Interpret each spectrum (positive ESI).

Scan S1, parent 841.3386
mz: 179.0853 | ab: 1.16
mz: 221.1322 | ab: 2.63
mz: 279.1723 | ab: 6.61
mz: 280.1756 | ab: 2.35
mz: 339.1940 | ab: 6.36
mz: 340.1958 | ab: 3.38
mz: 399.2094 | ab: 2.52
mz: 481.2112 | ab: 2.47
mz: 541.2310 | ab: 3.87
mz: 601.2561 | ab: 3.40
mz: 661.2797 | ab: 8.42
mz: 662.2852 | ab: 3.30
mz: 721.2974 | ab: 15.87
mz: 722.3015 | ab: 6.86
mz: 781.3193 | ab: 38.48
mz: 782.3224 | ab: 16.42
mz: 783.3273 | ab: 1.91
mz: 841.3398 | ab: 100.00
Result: Mass differences fit C2H4O2 to 781.3193, C6H12O6 to 661.2797. No formula scored well. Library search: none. It comes off at 5.7 min.

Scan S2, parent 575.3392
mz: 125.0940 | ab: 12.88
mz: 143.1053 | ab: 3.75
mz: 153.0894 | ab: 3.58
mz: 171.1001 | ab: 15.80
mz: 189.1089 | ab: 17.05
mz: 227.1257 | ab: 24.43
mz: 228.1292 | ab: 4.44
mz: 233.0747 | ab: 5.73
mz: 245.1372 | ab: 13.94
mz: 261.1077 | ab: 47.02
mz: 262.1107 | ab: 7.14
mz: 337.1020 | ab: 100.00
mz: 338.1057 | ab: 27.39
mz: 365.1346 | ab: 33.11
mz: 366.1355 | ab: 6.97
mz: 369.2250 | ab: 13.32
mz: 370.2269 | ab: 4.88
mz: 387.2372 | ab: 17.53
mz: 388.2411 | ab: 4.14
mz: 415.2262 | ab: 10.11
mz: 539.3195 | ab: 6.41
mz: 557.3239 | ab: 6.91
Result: Ion formula probably C29H51O11+. Some main peaks are unassigned, so the spectrum may be mixed. It comes off at 5.7 min.

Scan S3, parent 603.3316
mz: 125.0956 | ab: 27.76 | ann: C8H13O+
mz: 153.0903 | ab: 17.44 | ann: C9H13O2+
mz: 171.1013 | ab: 18.73 | ann: C9H15O3+
mz: 189.1109 | ab: 33.08 | ann: C9H17O4+
mz: 227.1265 | ab: 76.46 | ann: C12H19O4+
mz: 228.1279 | ab: 12.51
mz: 245.1333 | ab: 7.63 | ann: C19H17+
mz: 261.1081 | ab: 31.67
mz: 293.2032 | ab: 8.48
mz: 335.2168 | ab: 10.13
mz: 337.1005 | ab: 14.65
mz: 365.1319 | ab: 100.00
mz: 366.1362 | ab: 22.88
mz: 379.2064 | ab: 8.60
mz: 397.2195 | ab: 43.80 | ann: C21H33O7+
mz: 398.2204 | ab: 10.19
mz: 415.2290 | ab: 47.05 | ann: C21H35O8+
mz: 416.2310 | ab: 15.26
mz: 567.3077 | ab: 6.41
mz: 568.3190 | ab: 6.29
mz: 585.3215 | ab: 17.57 | ann: C30H49O11+
mz: 601.3728 | ab: 7.87
Result: Composition C30H51O12+; not identified further. It comes off at 5.8 min.

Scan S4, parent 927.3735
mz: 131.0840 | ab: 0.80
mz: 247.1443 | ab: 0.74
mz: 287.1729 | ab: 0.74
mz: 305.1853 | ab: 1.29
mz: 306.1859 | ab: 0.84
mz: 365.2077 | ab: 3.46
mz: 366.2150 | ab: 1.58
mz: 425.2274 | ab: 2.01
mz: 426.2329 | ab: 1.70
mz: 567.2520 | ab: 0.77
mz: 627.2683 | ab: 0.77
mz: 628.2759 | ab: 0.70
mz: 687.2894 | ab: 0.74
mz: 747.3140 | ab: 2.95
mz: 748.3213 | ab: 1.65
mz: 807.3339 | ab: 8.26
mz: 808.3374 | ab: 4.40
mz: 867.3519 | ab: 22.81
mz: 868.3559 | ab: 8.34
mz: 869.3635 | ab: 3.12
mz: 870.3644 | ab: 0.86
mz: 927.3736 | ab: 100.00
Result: Mass differences fit C2H4O2 to 867.3519, C6H12O6 to 747.3140. No formula scored well. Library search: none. It comes off at 5.9 min.

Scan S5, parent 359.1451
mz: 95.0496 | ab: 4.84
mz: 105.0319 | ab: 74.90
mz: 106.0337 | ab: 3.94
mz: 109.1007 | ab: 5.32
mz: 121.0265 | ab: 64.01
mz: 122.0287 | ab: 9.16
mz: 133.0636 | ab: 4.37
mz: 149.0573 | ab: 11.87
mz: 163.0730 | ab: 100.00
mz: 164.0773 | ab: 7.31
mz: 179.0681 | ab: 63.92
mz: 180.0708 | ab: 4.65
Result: Ion formula probably C20H23O6+. A better scan would help confirm this. Some main peaks are unassigned, so the spectrum may be mixed. It comes off at 5.9 min.

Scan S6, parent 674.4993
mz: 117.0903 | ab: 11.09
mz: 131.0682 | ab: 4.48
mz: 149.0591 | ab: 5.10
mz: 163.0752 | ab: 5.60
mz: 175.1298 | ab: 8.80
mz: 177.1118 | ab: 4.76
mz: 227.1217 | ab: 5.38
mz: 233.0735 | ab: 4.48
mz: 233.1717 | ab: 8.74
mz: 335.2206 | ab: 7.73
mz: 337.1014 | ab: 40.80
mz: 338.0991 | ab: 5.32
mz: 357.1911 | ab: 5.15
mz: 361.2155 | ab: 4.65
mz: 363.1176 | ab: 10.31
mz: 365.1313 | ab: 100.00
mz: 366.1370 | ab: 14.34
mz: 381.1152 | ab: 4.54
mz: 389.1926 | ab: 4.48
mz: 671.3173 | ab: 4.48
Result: Ion formula probably C33H72NO12+. It comes off at 5.9 min.

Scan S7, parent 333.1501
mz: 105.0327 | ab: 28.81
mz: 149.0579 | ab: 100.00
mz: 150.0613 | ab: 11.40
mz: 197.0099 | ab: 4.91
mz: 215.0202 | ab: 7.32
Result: Ion formula probably C18H22NO5+. The selected precursor is its M+1 isotope peak. It comes off at 6.0 min.

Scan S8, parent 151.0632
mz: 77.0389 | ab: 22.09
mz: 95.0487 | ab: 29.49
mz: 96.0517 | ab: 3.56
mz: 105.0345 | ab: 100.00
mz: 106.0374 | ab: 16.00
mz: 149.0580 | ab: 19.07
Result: Composition C6H7N4O+; not identified further. A better scan would help confirm this. Some main peaks are unassigned, so the spectrum may be mixed. It comes off at 6.0 min.

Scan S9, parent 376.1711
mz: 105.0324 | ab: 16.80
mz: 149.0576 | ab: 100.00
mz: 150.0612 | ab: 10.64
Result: Composition C20H26NO6+; not identified further. A better scan would help confirm this. Some main peaks are unassigned, so the spectrum may be mixed. It comes off at 6.0 min.

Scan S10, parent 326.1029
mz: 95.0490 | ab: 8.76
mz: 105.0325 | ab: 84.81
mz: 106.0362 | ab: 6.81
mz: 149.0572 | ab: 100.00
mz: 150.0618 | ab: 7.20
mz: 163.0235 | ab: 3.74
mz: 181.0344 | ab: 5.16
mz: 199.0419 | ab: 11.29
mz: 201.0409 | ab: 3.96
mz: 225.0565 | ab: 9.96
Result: No formula scored well. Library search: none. It comes off at 6.1 min.

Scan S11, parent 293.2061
mz: 93.0680 | ab: 5.07
mz: 95.0490 | ab: 11.40 | ann: C6H7O+
mz: 95.0858 | ab: 8.64 | ann: C7H11+
mz: 105.0439 | ab: 4.96
mz: 121.0641 | ab: 8.31
mz: 135.1161 | ab: 5.23
mz: 151.1124 | ab: 19.82 | ann: C10H15O+
mz: 152.1153 | ab: 9.09
mz: 165.1234 | ab: 10.74 | ann: C9H18NaO+
mz: 178.9984 | ab: 13.93
mz: 197.0084 | ab: 10.96
mz: 215.0169 | ab: 11.46
mz: 293.2070 | ab: 100.00 | ann: C16H30NaO3+ precursor
Result: Ion formula probably C16H30NaO3+. A better scan would help confirm this. It comes off at 6.2 min.

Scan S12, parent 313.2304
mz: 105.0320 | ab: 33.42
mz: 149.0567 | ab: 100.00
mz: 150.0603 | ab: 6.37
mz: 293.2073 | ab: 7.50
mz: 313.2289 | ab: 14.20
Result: Ion formula probably C18H31O4+. The selected precursor is its M+2 isotope peak. It comes off at 6.3 min.

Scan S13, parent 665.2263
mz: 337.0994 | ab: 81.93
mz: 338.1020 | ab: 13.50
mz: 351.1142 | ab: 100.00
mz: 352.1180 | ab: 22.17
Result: Ranked ion formulas (unconfirmed): C28H41O18+ (100% of fragment height); C35H37O13+ (100% of fragment height). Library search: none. It comes off at 6.4 min.

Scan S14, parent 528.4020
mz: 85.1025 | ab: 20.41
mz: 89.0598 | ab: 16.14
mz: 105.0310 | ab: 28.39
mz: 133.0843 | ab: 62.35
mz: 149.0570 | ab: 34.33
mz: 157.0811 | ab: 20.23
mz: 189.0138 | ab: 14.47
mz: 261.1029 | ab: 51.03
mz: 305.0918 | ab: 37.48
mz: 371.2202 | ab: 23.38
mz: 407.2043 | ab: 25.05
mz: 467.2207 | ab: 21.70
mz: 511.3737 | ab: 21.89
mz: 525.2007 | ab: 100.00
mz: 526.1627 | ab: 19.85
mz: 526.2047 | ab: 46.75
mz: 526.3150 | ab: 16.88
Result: Mass differences fit NH3 to 511.3737. By mass alone: 89.0598 C4H9O2+, 85.1025 C6H13+. Often a marker: 89.0598 (polyethylene glycol unit); isomers are possible. No formula scored well. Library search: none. It comes off at 6.4 min.

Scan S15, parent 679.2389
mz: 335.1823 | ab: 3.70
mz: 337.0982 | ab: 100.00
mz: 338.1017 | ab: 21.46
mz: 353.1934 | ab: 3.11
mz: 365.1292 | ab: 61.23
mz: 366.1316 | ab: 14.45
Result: Ranked ion formulas (unconfirmed): C36H39O13+ (90% of fragment height). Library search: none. It comes off at 6.6 min.

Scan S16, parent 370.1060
mz: 105.0318 | ab: 100.00 | ann: C7H5O+
mz: 156.9835 | ab: 15.11
mz: 163.0706 | ab: 45.68
mz: 297.4820 | ab: 22.92
Result: Ion formula probably C18H21KNO5+. This ion alone may not settle the call. It comes off at 6.6 min.

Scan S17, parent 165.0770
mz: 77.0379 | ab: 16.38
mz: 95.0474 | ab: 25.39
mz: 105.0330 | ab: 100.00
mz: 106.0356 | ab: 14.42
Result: Ranked ion formulas (unconfirmed): C7H9N4O+ (71% of fragment height). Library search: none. It comes off at 6.8 min.

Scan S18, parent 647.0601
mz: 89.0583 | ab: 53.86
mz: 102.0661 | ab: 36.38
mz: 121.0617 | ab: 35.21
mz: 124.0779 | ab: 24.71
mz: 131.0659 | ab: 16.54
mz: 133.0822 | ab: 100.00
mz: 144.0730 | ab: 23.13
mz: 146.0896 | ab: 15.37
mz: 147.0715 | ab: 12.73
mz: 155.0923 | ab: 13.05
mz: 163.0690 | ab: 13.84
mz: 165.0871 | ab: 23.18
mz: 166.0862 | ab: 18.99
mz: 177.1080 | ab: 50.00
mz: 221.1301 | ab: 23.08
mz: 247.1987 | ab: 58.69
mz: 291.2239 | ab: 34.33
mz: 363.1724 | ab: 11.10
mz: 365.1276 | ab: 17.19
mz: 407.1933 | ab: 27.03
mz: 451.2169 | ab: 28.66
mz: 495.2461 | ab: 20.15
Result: By mass alone: 89.0583 C4H9O2+. Often a marker: 89.0583 (polyethylene glycol unit); isomers are possible. No formula scored well. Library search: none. It comes off at 6.8 min.

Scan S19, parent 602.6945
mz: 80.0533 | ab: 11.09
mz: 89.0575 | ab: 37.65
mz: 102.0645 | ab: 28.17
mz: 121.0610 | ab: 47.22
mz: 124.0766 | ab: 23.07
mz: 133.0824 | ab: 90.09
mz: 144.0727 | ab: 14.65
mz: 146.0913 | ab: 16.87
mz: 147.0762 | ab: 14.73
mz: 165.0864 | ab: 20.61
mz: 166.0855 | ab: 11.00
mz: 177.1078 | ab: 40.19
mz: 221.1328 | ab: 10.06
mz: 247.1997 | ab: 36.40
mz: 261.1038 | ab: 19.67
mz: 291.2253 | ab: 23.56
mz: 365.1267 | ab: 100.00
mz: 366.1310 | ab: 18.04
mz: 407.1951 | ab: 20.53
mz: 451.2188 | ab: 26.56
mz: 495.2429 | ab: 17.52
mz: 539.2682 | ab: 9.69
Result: By mass alone: 102.0645 C3H8N3O+. No formula scored well. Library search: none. It comes off at 6.9 min.

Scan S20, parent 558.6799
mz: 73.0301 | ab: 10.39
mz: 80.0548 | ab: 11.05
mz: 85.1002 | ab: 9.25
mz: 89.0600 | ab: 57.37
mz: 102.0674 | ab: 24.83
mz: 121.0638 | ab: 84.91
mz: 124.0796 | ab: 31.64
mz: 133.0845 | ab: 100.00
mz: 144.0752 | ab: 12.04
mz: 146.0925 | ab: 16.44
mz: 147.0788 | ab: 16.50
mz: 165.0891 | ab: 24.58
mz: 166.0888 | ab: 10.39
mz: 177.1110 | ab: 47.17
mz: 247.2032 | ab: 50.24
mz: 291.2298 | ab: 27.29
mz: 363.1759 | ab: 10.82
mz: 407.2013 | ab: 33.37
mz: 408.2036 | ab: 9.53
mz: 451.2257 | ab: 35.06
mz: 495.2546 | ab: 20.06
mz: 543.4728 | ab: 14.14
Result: By mass alone: 144.0752 C5H10N3O2+, 89.0600 C4H9O2+, 85.1002 C6H13+, 73.0301 C3H5O2+. Often a marker: 89.0600 (polyethylene glycol unit); isomers are possible. No formula scored well. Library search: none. It comes off at 6.9 min.

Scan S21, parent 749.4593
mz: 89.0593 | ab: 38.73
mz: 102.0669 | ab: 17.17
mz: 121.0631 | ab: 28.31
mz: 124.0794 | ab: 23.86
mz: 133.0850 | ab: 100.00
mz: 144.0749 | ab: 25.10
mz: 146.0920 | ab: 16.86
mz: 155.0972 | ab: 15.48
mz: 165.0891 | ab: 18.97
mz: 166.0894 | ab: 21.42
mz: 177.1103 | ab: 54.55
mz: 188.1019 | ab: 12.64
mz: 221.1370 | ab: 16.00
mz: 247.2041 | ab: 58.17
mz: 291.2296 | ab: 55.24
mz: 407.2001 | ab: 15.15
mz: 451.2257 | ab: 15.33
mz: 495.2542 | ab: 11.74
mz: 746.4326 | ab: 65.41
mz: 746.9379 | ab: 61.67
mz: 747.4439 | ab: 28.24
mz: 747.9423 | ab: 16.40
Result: By mass alone: 89.0593 C4H9O2+. Often a marker: 89.0593 (polyethylene glycol unit); isomers are possible. No formula scored well. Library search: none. It comes off at 6.9 min.

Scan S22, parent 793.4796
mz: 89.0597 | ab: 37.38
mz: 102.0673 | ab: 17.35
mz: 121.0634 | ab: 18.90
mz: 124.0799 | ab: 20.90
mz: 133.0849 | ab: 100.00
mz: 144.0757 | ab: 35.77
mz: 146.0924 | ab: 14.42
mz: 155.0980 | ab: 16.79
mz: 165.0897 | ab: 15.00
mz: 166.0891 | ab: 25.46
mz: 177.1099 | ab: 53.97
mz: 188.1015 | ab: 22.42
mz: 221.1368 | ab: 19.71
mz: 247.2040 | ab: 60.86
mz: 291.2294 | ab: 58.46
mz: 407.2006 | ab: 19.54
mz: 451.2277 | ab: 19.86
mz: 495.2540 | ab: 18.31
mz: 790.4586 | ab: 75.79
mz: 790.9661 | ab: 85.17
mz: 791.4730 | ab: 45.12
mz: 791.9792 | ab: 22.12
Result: By mass alone: 89.0597 C4H9O2+. Often a marker: 89.0597 (polyethylene glycol unit); isomers are possible. No formula scored well. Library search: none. It comes off at 6.9 min.

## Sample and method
Sample origin: Homo sapiens
MS platform: maXis
Preparation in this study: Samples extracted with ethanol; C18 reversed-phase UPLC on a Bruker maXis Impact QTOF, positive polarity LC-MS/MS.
Method: C18 RP-UPLC maXis Impact positive mode
Clinical group: healthy late preterm infant
Material: skin swab
